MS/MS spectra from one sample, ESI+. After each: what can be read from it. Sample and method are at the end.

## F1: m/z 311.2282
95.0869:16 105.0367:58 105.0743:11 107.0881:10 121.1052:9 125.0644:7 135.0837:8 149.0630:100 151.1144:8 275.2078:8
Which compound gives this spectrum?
By mass alone: 95.0869 C7H11+. No confident formula. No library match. RT = 329 s

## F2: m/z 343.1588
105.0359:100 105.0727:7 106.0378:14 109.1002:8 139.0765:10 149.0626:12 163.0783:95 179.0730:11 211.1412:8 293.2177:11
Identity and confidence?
Composition C20H23O5+; not identified further. A better scan would help confirm this. Some main peaks are unassigned, so the spectrum may be mixed. RT = 298 s

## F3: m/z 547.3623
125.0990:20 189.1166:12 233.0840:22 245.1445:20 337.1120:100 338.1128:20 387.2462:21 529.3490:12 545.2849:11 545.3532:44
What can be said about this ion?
Neutral losses: H2O to 529.3490. No confident formula. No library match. RT = 337 s

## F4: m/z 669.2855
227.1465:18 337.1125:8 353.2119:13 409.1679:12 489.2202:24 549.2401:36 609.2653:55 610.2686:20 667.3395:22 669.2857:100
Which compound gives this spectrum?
Neutral losses: C2H4O2 to 609.2653, C6H12O6 to 489.2202. No confident formula. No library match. RT = 322 s

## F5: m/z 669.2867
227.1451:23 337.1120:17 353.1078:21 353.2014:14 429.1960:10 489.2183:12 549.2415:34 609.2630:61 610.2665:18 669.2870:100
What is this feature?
Neutral losses: C2H4O2 to 609.2630, C6H12O6 to 489.2183. No confident formula. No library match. RT = 316 s

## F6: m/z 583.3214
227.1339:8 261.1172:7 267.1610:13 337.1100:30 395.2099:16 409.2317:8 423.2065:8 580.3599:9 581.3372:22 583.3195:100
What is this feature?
No confident formula. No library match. RT = 332 s

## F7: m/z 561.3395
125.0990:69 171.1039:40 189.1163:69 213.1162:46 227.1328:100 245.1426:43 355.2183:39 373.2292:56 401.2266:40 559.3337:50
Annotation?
No confident formula. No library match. RT = 331 s

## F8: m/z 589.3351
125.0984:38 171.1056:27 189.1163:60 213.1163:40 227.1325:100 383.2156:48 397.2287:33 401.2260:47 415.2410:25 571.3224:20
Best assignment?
Neutral losses: H2O to 571.3224. No confident formula. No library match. RT = 338 s

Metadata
Source: Homo sapiens
Acquired on: maXis
Preparation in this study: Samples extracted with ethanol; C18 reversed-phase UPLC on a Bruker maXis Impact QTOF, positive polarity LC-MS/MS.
This injection: material: skin swab; clinical group: healthy late preterm infant; method: C18 RP-UPLC maXis Impact positive mode
MassIVE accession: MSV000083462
